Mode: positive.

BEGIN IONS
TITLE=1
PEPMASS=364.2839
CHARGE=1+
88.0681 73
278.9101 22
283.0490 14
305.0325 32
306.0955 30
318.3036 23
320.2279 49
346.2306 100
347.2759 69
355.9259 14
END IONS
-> Tentative composition C22H38NO3+. Some main peaks are unassigned, so the spectrum may be mixed. RT 5.3 min.

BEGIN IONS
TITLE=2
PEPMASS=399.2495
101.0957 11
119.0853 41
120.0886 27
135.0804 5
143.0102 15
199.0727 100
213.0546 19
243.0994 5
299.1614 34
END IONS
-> Likely Tri(butoxyethyl)phosphate, CCCCOCCOP(=O)(OCCOCCCC)OCCOCCCC (C18H39O7P, [M+H]+). RT 5.9 min.
Candidates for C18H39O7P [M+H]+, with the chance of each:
  Tri(butoxyethyl)phosphate, CCCCOCCOP(=O)(OCCOCCCC)OCCOCCCC (0.87)
  something else (0.13)

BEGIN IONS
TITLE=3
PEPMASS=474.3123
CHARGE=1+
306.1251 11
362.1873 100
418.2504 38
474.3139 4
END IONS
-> Mass differences fit C4H8 to 418.2504. Assigned ions: 418.2504 C24H37NO3P+, 362.1873 C20H29NO3P+. Tentative composition C28H45NO3P+. Likely class: Benzene and substituted derivatives. RT 10.4 min.
Candidates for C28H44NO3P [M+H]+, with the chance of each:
  CC(C)(C)c1ccc(OP(N)(=O)Oc2ccc(C(C)(C)C)cc2C(C)(C)C)c(C(C)(C)C)c1 (in silico) (0.18)
  something else (0.82)

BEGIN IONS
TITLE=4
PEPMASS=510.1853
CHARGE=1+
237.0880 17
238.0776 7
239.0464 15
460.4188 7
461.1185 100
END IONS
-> Formula candidates: C22H34NNaO9P+, score 0.17. RT 12.1 min.

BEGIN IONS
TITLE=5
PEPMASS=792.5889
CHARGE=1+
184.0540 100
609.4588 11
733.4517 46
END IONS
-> Tentative composition C46H83NO7P+. RT 18.3 min.

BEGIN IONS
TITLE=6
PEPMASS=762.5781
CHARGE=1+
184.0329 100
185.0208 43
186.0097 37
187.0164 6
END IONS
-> Tentative composition C45H81NO6P+. RT 18.8 min.

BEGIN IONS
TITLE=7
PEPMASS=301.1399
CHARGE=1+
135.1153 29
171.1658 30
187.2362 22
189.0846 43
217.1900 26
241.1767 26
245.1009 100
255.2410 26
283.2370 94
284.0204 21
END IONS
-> Tentative composition C16H22NaO4+. RT 27.4 min.

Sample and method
Organism or sample type: Homo sapiens
Sample metadata: extract: modified Folch chloroform/methanol; material: plasma; method: LC-MS positive mode, Orbitrap Velos, CSH column
Dataset: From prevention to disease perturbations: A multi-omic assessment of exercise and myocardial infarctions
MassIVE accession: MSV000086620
